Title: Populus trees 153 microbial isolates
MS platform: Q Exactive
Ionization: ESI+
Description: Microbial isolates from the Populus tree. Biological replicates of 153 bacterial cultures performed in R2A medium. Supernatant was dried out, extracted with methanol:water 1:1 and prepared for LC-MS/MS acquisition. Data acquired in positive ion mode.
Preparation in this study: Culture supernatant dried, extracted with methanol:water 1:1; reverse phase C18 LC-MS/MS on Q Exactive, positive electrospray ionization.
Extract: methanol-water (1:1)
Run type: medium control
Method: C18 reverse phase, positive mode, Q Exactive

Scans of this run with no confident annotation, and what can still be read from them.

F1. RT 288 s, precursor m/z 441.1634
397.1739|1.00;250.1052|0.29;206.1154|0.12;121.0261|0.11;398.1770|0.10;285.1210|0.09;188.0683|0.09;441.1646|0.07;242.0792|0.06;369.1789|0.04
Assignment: Best ion formula, uncertain: C21H26N2NaO7+.
Peak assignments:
- 121.0261 C5H6NaO2+
- 188.0683 C9H11NNaO2+
- 206.1154 C10H17NNaO2+
- 242.0792 C12H13NNaO3+ (C9H13NO4 lost)
- 250.1052 C11H17NNaO4+ (C10H9NO3 lost)
- 285.1210 C14H18N2NaO3+ (C7H8O4 lost)
- 397.1739 C20H26N2NaO5+ (CO2 lost)
- 441.1646 C21H26N2NaO7+ precursor

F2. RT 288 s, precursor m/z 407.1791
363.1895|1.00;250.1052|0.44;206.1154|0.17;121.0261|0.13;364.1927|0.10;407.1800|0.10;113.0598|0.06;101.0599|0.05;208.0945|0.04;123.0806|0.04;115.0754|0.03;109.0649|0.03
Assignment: Ion C18H28N2NaO7+, likely [M+Na]+ of C18H28N2O7; structure open.
Peak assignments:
- 101.0599 C5H9O2+
- 113.0598 C6H9O2+
- 121.0261 C5H6NaO2+
- 206.1154 C10H17NNaO2+
- 208.0945 C9H15NNaO3+ (C9H13NO4 lost)
- 250.1052 C11H17NNaO4+ (C7H11NO3 lost)
- 363.1895 C17H28N2NaO5+ (CO2 lost)
- 407.1800 C18H28N2NaO7+ precursor

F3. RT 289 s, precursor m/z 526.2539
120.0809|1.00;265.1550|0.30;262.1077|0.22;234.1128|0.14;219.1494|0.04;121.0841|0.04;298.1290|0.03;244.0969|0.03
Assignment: Ion C28H36N3O7+, likely [M+H]+ of C28H35N3O7; structure open. Class: Carboxylic acids and derivatives.
Peak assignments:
- 219.1494 C13H19N2O+
- 234.1128 C13H16NO3+
- 262.1077 C14H16NO4+
- 265.1550 C14H21N2O3+
Candidates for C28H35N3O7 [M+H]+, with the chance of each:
- CC(C)C(NC(=O)C(Cc1ccccc1)NC(=O)C(Cc1ccccc1)NC(=O)CCCC(=O)O)C(=O)O (in silico) 10%
- other 90%

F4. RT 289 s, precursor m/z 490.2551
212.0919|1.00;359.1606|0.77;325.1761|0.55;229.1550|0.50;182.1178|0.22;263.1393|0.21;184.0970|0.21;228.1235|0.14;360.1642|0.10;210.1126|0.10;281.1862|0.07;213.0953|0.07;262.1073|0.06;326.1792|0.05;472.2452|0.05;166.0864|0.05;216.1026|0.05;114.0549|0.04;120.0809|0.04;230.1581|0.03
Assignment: Ion C25H36N3O7+, likely [M+H]+ of C25H35N3O7; structure open.
Peak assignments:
- 114.0549 C5H8NO2+
- 166.0864 C9H12NO2+
- 182.1178 C10H16NO2+
- 184.0970 C9H14NO3+
- 210.1126 C11H16NO3+
- 212.0919 C10H14NO4+
- 216.1026 C13H14NO2+
- 228.1235 C11H18NO4+
- 229.1550 C11H21N2O3+
- 262.1073 C14H16NO4+
- 263.1393 C14H19N2O3+
- 281.1862 C15H25N2O3+
- 325.1761 C16H25N2O5+ (C9H11NO2 lost)
- 359.1606 C19H23N2O5+ (C6H13NO2 lost)
- 472.2452 C25H34N3O6+ (H2O lost)

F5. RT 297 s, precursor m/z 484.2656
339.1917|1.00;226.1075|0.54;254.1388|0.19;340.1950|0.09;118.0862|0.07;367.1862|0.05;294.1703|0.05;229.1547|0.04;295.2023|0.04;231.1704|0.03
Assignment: Ranked ion formulas (unconfirmed): C23H38N3O8+ (score 0.54, explains 94%). The first would be C23H37N3O8 as [M+H]+. Assuming C23H38N3O8+: main product ions: 367.1862 C18H27N2O6+, 339.1917 C17H27N2O5+, 295.2023 C16H27N2O3+, 294.1703 C16H24NO4+, 254.1388 C13H20NO4+, 229.1547 C11H21N2O3+, 226.1075 C11H16NO4+, 118.0862 C5H12NO2+. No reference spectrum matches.

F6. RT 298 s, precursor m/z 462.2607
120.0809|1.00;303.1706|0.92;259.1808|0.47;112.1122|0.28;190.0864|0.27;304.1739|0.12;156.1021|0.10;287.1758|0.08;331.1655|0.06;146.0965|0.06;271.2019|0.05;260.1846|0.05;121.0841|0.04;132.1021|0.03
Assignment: Ion C24H36N3O6+, likely [M+H]+ of C24H35N3O6; structure open. Class: Carboxylic acids and derivatives.
Peak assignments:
- 112.1122 C7H14N+
- 146.0965 C10H12N+
- 156.1021 C8H14NO2+
- 190.0864 C11H12NO2+
- 259.1808 C16H23N2O+
- 271.2019 C14H27N2O3+ (C10H9NO3 lost)
- 287.1758 C17H23N2O2+ (C7H13NO4 lost)
- 303.1706 C17H23N2O3+ (C7H13NO3 lost)
- 331.1655 C18H23N2O4+ (C6H13NO2 lost)

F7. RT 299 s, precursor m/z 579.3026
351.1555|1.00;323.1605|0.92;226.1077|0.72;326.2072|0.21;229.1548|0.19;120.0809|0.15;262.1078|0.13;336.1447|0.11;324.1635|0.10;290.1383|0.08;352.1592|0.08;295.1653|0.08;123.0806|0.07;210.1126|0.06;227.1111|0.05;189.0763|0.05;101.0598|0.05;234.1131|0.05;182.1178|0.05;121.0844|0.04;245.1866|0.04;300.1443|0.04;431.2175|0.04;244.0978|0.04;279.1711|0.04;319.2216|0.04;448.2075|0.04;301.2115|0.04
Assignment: Ion C28H43N4O9+, likely [M+H]+ of C28H42N4O9; structure open.
Peak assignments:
- 101.0598 C5H9O2+
- 123.0806 C8H11O+
- 182.1178 C10H16NO2+
- 210.1126 C11H16NO3+
- 226.1077 C11H16NO4+
- 229.1548 C11H21N2O3+
- 234.1131 C13H16NO3+
- 245.1866 C12H25N2O3+
- 262.1078 C14H16NO4+
- 290.1383 C16H20NO4+
- 295.1653 C15H23N2O4+
- 300.1443 C14H22NO6+
- 323.1605 C16H23N2O5+
- 326.2072 C16H28N3O4+
- 336.1447 C17H22NO6+
- 351.1555 C17H23N2O6+
- 431.2175 C23H31N2O6+ (C5H12N2O3 lost)

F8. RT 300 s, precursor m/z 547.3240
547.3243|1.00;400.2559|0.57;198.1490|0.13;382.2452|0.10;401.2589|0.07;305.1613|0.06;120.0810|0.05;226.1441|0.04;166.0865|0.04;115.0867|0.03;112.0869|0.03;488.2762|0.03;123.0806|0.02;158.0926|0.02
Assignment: Ion C27H43N6O6+, likely [M+H]+ of C27H42N6O6; structure open.
Peak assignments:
- 112.0869 C5H10N3+
- 115.0867 C5H11N2O+
- 166.0865 C9H12NO2+
- 198.1490 C11H20NO2+
- 226.1441 C12H20NO3+
- 305.1613 C15H21N4O3+
- 382.2452 C18H32N5O4+ (C9H11NO2 lost)
- 400.2559 C18H34N5O5+ (C9H9NO lost)
- 488.2762 C26H38N3O6+ (CH5N3 lost)
- 547.3243 C27H43N6O6+ precursor

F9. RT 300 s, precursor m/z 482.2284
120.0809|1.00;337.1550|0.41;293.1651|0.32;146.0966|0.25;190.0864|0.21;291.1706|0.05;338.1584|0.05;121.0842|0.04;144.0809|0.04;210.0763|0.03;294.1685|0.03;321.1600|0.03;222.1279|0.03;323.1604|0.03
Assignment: Ion C26H32N3O6+, likely [M+H]+ of C26H31N3O6; structure open.
Peak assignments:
- 144.0809 C10H10N+
- 146.0966 C10H12N+
- 190.0864 C11H12NO2+
- 291.1706 C16H23N2O3+ (C10H9NO3 lost)
- 293.1651 C19H21N2O+ (C7H11NO5 lost)
- 337.1550 C20H21N2O3+ (C6H11NO3 lost)

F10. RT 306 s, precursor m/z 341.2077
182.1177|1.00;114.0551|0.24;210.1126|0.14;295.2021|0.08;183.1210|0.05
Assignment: Ion C17H29N2O5+, likely [M+H]+ of C17H28N2O5; structure open. Class: Carboxylic acids and derivatives. A better scan would help confirm this.
Peak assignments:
- 114.0551 C5H8NO2+
- 182.1177 C10H16NO2+ (C7H13NO3 lost)
- 210.1126 C11H16NO3+ (C6H13NO2 lost)
- 295.2021 C16H27N2O3+ (CH2O2 lost)

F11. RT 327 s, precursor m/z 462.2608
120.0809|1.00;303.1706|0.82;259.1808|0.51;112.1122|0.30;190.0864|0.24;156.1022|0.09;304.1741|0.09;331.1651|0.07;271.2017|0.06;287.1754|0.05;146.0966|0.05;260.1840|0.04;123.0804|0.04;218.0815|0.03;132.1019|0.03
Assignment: Ion C24H36N3O6+, likely [M+H]+ of C24H35N3O6; structure open. Class: Carboxylic acids and derivatives.
Peak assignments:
- 112.1122 C7H14N+
- 146.0966 C10H12N+
- 156.1022 C8H14NO2+
- 190.0864 C11H12NO2+
- 259.1808 C16H23N2O+
- 271.2017 C14H27N2O3+ (C10H9NO3 lost)
- 287.1754 C17H23N2O2+ (C7H13NO4 lost)
- 303.1706 C17H23N2O3+ (C7H13NO3 lost)
- 331.1651 C18H23N2O4+ (C6H13NO2 lost)

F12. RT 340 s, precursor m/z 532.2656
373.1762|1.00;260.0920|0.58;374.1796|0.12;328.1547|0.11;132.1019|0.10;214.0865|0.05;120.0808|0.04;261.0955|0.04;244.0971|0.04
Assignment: Best ion formula, uncertain: C27H38N3O8+. Another ion of the same compound would help confirm this.
Peak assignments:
- 132.1019 C6H14NO2+
- 214.0865 C13H12NO2+
- 260.0920 C14H14NO4+
- 328.1547 C19H22NO4+
- 373.1762 C20H25N2O5+ (C7H13NO3 lost)

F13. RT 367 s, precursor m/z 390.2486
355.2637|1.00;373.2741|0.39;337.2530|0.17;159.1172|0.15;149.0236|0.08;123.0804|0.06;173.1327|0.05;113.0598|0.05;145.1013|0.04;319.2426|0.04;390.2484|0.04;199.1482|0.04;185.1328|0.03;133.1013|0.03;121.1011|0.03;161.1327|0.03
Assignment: Best ion formula, uncertain: C19H36NO7+. A better scan would help confirm this. Some main peaks are unassigned, so the spectrum may be mixed.

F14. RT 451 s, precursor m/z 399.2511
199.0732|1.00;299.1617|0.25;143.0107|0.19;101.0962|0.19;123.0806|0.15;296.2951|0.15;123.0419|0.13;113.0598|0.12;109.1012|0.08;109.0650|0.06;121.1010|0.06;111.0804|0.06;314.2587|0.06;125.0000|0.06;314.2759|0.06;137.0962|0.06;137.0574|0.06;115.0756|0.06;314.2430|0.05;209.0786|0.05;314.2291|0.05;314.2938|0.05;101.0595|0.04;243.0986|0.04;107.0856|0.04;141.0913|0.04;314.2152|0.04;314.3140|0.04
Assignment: [M+H]+ of C18H39O7P, probably Tri(butoxyethyl)phosphate, CCCCOCCOP(=O)(OCCOCCCC)OCCOCCCC.
Peak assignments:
- 101.0595 C5H9O2+
- 101.0962 C6H13O+ (*CCOCCCC)
- 107.0856 C8H11+
- 109.0650 C7H9O+
- 109.1012 C8H13+
- 111.0804 C7H11O+
- 113.0598 C6H9O2+
- 115.0756 C6H11O2+
- 121.1010 C9H13+
- 123.0806 C8H11O+
- 125.0000 C2H6O4P+
- 137.0962 C9H13O+
- 141.0913 C8H13O2+
- 143.0107 C2H8O5P+
- 199.0732 C6H16O5P+
- 243.0986 C8H20O6P+ (C10H20O lost)
- 299.1617 C12H28O6P+ (*OP(=O)(OCCOCCCC)OCCOCCCC)
Candidates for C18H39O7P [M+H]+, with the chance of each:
- Tri(butoxyethyl)phosphate, CCCCOCCOP(=O)(OCCOCCCC)OCCOCCCC 89%
- other 11%

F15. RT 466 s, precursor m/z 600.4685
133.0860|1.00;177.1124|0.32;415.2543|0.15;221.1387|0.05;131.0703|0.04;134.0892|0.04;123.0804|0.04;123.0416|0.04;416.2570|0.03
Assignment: Likely Polidocanol, CCCCCCCCCCCCOCCOCCOCCOCCOCCOCCOCCOCCOCCO or a close isomer (C30H62O10, [M+NH4]+). Class: Organooxygen compounds.
Peak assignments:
- 131.0703 C6H11O3+
- 133.0860 C6H13O3+
- 177.1124 C8H17O4+
- 221.1387 C10H21O5+
- 415.2543 C18H39O10+ (C12H27N lost)
Candidates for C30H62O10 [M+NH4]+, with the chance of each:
- Polidocanol, CCCCCCCCCCCCOCCOCCOCCOCCOCCOCCOCCOCCOCCO 76%
- other 24%

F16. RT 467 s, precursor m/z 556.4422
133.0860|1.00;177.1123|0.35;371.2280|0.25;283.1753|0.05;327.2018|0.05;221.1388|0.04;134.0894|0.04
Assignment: Tentatively Octaethylene glycol monododecyl ether, CCCCCCCCCCCCOCCOCCOCCOCCOCCOCCOCCOCCO or a related isomer (C28H58O9, [M+NH4]+). Class: Organooxygen compounds.
Peak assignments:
- 133.0860 C6H13O3+
- 177.1123 C8H17O4+
- 221.1388 C10H21O5+
- 283.1753 C12H27O7+
- 327.2018 C14H31O8+
- 371.2280 C16H35O9+ (C12H27N lost)
Candidates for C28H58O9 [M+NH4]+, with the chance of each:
- Octaethylene glycol monododecyl ether, CCCCCCCCCCCCOCCOCCOCCOCCOCCOCCOCCOCCO 68%
- other 32%

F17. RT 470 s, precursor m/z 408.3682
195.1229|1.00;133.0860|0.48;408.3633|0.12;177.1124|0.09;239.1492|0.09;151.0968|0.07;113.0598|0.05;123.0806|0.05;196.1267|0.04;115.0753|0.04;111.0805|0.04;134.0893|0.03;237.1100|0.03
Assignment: Tentatively 2-[2-[2-(2-tetradecoxyethoxy)ethoxy]ethoxy]ethanol, CCCCCCCCCCCCCCOCCOCCOCCOCCO or a related isomer (C22H46O5, [M+NH4]+). Class: Organooxygen compounds.
Peak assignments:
- 113.0598 C6H9O2+
- 123.0806 C8H11O+
- 151.0968 C6H15O4+
- 195.1229 C8H19O5+
Candidates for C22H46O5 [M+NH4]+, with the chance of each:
- 2-[2-[2-(2-tetradecoxyethoxy)ethoxy]ethoxy]ethanol, CCCCCCCCCCCCCCOCCOCCOCCOCCO 69%
- other 31%

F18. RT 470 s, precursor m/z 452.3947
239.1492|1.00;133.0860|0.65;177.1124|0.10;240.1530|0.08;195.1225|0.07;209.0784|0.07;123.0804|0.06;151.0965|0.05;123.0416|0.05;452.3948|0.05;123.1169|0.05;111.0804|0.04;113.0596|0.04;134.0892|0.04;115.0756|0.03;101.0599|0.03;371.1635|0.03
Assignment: Ion C24H54NO6+, likely [M+NH4]+ of C24H50O6; structure open. Class: Organooxygen compounds.
Peak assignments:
- 123.0804 C8H11O+
- 123.1169 C9H15+
- 151.0965 C6H15O4+
- 195.1225 C8H19O5+
- 239.1492 C10H23O6+
- 452.3948 C24H54NO6+ precursor
Candidates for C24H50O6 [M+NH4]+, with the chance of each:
- CCCCCCCCCCCCCCOCCOCCOCCOCCOCCO 30%
- CCCCCCCCCCCCC(C)OCCOCCOCCOCCOCCO (in silico) 5%
- other 65%

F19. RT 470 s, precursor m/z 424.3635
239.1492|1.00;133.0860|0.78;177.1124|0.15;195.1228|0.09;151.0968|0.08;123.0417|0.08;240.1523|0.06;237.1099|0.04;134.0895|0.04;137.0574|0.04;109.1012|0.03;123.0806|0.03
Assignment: Likely Laureth-5, CCCCCCCCCCCCOCCOCCOCCOCCOCCO or a close isomer (C22H46O6, [M+NH4]+). Class: Organooxygen compounds.
Peak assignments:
- 151.0968 C6H15O4+
- 195.1228 C8H19O5+
- 239.1492 C10H23O6+ (C12H27N lost)
Candidates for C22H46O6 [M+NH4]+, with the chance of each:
- Laureth-5, CCCCCCCCCCCCOCCOCCOCCOCCOCCO 44%
- CCCCCCCCCCC(C)OCCOCCOCCOCCOCCO 17%
- CCCCCCCCCC(CC)OCCOCCOCCOCCOCCO 4%
- CCCCCCCC(CCCC)OCCOCCOCCOCCOCCO 3%
- other 32%
